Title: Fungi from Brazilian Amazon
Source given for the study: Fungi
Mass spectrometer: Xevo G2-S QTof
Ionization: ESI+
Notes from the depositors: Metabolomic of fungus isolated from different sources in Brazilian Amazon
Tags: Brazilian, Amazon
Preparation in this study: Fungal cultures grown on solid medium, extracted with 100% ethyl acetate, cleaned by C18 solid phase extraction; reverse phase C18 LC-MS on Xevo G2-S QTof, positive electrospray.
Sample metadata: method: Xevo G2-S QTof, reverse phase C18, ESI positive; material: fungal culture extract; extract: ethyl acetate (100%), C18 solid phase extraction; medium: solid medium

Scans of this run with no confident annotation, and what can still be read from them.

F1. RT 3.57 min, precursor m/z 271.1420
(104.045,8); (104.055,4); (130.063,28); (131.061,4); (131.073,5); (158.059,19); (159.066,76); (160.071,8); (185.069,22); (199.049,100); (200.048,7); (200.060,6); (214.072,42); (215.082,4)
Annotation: Ion formula probably C16H19N2O2+.
Assigned peaks: m/z 158.059 C10H8NO+; m/z 185.069 C11H9N2O+ (loss of C5H10O); m/z 199.049 C11H7N2O2+ (loss of C5H12); m/z 215.082 C12H11N2O2+ (loss of C4H8)

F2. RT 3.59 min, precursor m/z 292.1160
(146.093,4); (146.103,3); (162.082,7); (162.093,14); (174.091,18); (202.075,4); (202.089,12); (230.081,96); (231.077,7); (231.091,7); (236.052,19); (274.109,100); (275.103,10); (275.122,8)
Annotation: Ion C15H18NO5+, likely [M+H]+ of C15H17NO5; structure open.
Assigned peaks: m/z 162.093 C10H12NO+; m/z 174.091 C11H12NO+; m/z 230.081 C13H12NO3+ (loss of C2H6O2); m/z 274.109 C15H16NO4+ (loss of H2O)

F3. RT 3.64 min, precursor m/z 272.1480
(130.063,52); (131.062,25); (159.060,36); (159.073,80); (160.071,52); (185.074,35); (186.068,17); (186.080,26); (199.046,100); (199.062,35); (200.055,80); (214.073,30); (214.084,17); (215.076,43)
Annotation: Ion formula probably C16H19N2O2+. What was isolated is the M+1 isotope of that ion.

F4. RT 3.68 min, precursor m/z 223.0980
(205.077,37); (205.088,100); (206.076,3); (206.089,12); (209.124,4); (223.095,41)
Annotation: Ion formula probably C12H15O4+. A better scan would help confirm this.
Assigned peaks: m/z 205.088 C12H13O3+ (loss of H2O); m/z 223.095 precursor

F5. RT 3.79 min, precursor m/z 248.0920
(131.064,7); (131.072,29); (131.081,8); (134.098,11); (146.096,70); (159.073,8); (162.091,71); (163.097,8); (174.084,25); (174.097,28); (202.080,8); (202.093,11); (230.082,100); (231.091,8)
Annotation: Ion formula probably C13H14NO4+.
Assigned peaks: m/z 146.096 C10H12N+; m/z 162.091 C10H12NO+ (loss of C3H2O3); m/z 230.082 C13H12NO3+ (loss of H2O)

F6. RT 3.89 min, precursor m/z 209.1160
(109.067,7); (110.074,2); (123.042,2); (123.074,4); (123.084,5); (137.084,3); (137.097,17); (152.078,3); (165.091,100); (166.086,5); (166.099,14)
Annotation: Ion C12H17O3+, likely [M+H]+ of C12H16O3; structure open.
Assigned peaks: m/z 137.097 C9H13O+ (loss of C3H4O2); m/z 165.091 C10H13O2+ (loss of C2H4O)

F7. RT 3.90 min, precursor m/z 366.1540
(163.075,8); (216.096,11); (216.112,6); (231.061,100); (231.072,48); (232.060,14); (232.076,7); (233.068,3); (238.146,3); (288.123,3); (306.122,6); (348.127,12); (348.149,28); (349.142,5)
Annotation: Ion formula probably C18H24NO7+. The call may need more than this one scan. Much of the strong signal is not assigned to this ion.

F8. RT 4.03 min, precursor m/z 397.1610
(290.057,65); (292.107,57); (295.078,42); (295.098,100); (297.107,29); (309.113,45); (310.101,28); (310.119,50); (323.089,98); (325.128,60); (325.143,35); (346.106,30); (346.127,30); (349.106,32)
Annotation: Ion formula probably C23H25O6+. A better scan would help confirm this.
Assigned peaks: m/z 295.078 C21H11O2+; m/z 295.098 C18H15O4+; m/z 309.113 C19H17O4+ (loss of C4H8O2); m/z 323.089 C19H15O5+ (loss of C4H10O); m/z 325.143 C20H21O4+ (loss of C3H4O2); m/z 349.106 C21H17O5+ (loss of C2H8O)

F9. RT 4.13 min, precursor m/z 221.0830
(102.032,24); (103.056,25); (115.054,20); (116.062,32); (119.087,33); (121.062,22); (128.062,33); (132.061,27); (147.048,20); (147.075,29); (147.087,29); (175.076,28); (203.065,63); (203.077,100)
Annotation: Ion formula probably C12H13O4+. Much of the strong signal is not assigned to this ion.

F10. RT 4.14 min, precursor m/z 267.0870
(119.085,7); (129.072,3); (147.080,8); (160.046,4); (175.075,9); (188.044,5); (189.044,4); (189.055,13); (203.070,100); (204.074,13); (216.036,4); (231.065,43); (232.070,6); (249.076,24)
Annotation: Composition C13H15O6+; not identified further. A better scan would help confirm this.
Assigned peaks: m/z 119.085 C9H11+; m/z 147.080 C10H11O+; m/z 175.075 C11H11O2+ (loss of C2H4O4); m/z 189.055 C11H9O3+ (loss of C2H6O3); m/z 203.070 C12H11O3+ (loss of CH2O2 + H2O); m/z 231.065 C13H11O4+ (loss of 2 H2O); m/z 249.076 C13H13O5+ (loss of H2O)

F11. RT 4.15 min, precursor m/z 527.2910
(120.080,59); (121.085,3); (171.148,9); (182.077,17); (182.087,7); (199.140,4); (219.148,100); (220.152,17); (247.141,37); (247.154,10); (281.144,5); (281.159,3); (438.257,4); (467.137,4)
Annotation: Tentatively Bilaid B, CC(C)C(NC(=O)C(N)Cc1ccccc1)C(=O)NC(C(=O)NC(Cc1ccc(O)cc1)C(=O)O)C(C)C or a related isomer (C28H38N4O6, [M+H]+). Class: Carboxylic acids and derivatives.
Assigned peaks: m/z 120.080 C8H10N+; m/z 171.148 C9H19N2O+; m/z 182.077 C4H12N3O5+; m/z 219.148 C13H19N2O+; m/z 247.141 C9H19N4O4+; m/z 281.144 C9H21N4O6+
Chance of each structure for C28H38N4O6 [M+H]+: Bilaid B, CC(C)C(NC(=O)C(N)Cc1ccccc1)C(=O)NC(C(=O)NC(Cc1ccc(O)cc1)C(=O)O)C(C)C, p=60%; not listed, p=40%

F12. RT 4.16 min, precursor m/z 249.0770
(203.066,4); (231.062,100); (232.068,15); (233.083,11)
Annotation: Ion C13H13O5+, likely [M+H]+ of C13H12O5; structure open. Much of the strong signal is not assigned to this ion.

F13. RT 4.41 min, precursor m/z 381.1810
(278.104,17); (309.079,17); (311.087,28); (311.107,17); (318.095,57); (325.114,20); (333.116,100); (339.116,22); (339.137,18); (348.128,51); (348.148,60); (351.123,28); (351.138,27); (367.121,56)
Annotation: Ion formula probably C22H25N2O4+. Much of the strong signal is not assigned to this ion.

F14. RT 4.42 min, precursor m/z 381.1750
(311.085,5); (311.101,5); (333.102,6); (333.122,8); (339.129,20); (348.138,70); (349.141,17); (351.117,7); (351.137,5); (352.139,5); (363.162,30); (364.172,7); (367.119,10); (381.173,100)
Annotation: [M+H]+ of C23H25ClN2O; best candidate, uncertain: (2-chlorophenyl)-bis[4-(dimethylamino)phenyl]methanol, CN(C)c1ccc(C(O)(c2ccc(N(C)C)cc2)c2ccccc2Cl)cc1.
Assigned peaks: m/z 339.129 C20H20ClN2O+ (loss of C3H6); m/z 363.162 C23H24ClN2+ (loss of H2O); m/z 381.173 precursor
Chance of each structure for C23H25ClN2O [M+H]+: (2-chlorophenyl)-bis[4-(dimethylamino)phenyl]methanol, CN(C)c1ccc(C(O)(c2ccc(N(C)C)cc2)c2ccccc2Cl)cc1, p=68%; not listed, p=32%

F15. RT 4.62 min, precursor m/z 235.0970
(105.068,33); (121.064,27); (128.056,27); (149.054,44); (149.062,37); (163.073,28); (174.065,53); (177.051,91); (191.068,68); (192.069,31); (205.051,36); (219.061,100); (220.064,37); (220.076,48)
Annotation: Composition C13H15O4+; not identified further. Much of the strong signal is not assigned to this ion.

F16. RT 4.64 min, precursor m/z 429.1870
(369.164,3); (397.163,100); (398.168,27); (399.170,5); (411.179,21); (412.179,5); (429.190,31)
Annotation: Ion formula probably C22H30NaO7+.
Assigned peaks: m/z 397.163 C21H26NaO6+ (loss of CH4O); m/z 411.179 C22H28NaO6+ (loss of H2O); m/z 429.190 precursor

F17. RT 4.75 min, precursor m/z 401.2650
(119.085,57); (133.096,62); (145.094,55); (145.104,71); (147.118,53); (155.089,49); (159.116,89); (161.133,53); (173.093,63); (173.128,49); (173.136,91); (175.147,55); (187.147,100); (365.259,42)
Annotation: Ion formula probably C25H37O4+. A better scan would help confirm this. Much of the strong signal is not assigned to this ion.

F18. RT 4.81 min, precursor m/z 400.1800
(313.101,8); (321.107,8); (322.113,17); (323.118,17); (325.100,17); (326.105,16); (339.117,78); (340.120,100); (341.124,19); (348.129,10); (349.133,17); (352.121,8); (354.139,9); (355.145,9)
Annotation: Ion formula probably C23H27O6+. What was isolated is the M+1 isotope of that ion.

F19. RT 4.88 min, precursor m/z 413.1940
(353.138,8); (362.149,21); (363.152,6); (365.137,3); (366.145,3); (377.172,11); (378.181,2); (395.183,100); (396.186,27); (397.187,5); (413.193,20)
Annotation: Ion C22H30NaO6+, likely [M+Na]+ of C22H30O6; structure open.
Assigned peaks: m/z 353.138 C19H22NaO5+ (loss of C3H8O); m/z 395.183 C22H28NaO5+ (loss of H2O); m/z 413.193 precursor

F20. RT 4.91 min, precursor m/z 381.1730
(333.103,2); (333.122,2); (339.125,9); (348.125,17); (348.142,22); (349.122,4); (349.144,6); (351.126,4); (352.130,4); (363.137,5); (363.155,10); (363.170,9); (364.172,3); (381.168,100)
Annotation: Ion C23H26ClN2O+, likely [M+H]+ of C23H25ClN2O; structure open.
Assigned peaks: m/z 339.125 C20H20ClN2O+ (loss of C3H6); m/z 351.126 C21H20ClN2O+ (loss of C2H6)
Chance of each structure for C23H25ClN2O [M+H]+: (2-chlorophenyl)-bis[4-(dimethylamino)phenyl]methanol, CN(C)c1ccc(C(O)(c2ccc(N(C)C)cc2)c2ccccc2Cl)cc1, p=48%; (4-chlorophenyl)-bis[4-(dimethylamino)phenyl]methanol, CN(C)c1ccc(C(O)(c2ccc(Cl)cc2)c2ccc(N(C)C)cc2)cc1, p=11%; not listed, p=41%

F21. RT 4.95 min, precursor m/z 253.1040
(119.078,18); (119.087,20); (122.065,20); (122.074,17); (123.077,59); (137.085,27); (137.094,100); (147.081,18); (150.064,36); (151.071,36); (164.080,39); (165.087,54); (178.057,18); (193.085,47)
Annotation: Ion formula probably C13H17O5+. Much of the strong signal is not assigned to this ion.

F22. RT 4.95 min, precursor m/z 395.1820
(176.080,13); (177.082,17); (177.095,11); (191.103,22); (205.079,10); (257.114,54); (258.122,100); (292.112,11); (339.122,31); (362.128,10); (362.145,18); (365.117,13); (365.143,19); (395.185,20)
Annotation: Ion formula probably C22H28NaO5+. Another ion of the same compound would help confirm this.
Assigned peaks: m/z 191.103 C10H16NaO2+; m/z 339.122 C18H20NaO5+ (loss of C4H8); m/z 395.185 precursor

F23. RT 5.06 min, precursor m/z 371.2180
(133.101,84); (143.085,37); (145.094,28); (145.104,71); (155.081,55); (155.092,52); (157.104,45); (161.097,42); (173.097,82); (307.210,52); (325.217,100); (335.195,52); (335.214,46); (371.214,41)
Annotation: Ion formula probably C23H31O4+. A better scan would help confirm this.

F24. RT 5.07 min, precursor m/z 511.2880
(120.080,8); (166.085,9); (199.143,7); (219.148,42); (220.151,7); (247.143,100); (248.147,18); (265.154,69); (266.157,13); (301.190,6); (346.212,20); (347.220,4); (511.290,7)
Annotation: Tentatively Bilaid A, CC(C)C(NC(=O)C(N)Cc1ccccc1)C(=O)NC(C(=O)NC(Cc1ccccc1)C(=O)O)C(C)C or a related isomer (C28H38N4O5, [M+H]+). A better scan would help confirm this.
Assigned peaks: m/z 120.080 C8H10N+; m/z 166.085 C9H12NO2+; m/z 199.143 C10H19N2O2+; m/z 219.148 C13H19N2O+; m/z 247.143 C14H19N2O2+; m/z 265.154 C14H21N2O3+; m/z 346.212 C19H28N3O3+; m/z 511.290 precursor
Chance of each structure for C28H38N4O5 [M+H]+: Bilaid A, CC(C)C(NC(=O)C(N)Cc1ccccc1)C(=O)NC(C(=O)NC(Cc1ccccc1)C(=O)O)C(C)C, p=64%; not listed, p=36%

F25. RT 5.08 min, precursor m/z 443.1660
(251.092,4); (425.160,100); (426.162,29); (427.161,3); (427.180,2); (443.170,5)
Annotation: Ion C24H27O8+, likely [M+H]+ of C24H26O8; structure open.
Assigned peaks: m/z 251.092 C13H15O5+; m/z 425.160 C24H25O7+ (loss of H2O); m/z 443.170 precursor

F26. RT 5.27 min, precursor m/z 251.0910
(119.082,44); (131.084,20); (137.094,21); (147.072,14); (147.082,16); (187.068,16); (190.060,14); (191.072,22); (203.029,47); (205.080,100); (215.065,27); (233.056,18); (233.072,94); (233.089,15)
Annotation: Ion formula probably C13H15O5+. Much of the strong signal is not assigned to this ion.

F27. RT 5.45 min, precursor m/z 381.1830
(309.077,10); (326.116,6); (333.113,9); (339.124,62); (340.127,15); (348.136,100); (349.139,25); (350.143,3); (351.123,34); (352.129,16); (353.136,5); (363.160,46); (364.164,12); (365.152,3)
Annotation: Reads as metal adduct ion.

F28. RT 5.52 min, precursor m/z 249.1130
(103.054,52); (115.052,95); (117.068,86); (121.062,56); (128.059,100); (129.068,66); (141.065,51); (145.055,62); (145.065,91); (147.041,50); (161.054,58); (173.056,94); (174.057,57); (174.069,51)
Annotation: Ion formula probably C14H17O4+. Much of the strong signal is not assigned to this ion.

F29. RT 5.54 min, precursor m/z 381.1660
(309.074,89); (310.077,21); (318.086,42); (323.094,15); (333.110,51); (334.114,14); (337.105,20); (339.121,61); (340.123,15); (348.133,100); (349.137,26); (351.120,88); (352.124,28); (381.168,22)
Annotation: Ion C23H25O5+, likely [M+H]+ of C23H24O5; structure open.
Assigned peaks: m/z 309.074 C18H13O5+ (loss of C5H12); m/z 323.094 C19H15O5+ (loss of C4H10); m/z 333.110 C21H17O4+ (loss of C2H8O); m/z 337.105 C20H17O5+ (loss of C3H8); m/z 339.121 C20H19O5+ (loss of C3H6); m/z 351.120 C21H19O5+ (loss of C2H6); m/z 381.168 precursor
Chance of each structure for C23H24O5 [M+H]+: Penicitrinone A, Cc1c2c(c3oc4cc(=O)c(C)c5c-4c(c3c1O)OC(C)C5C)OC(C)C2C, p=39%; CC=C(C)c1c(C)c(O)cc2oc3c4c(c(C)c(O)c3c(=O)c12)C(C)C(C)O4 (in silico), p=3%; not listed, p=58%
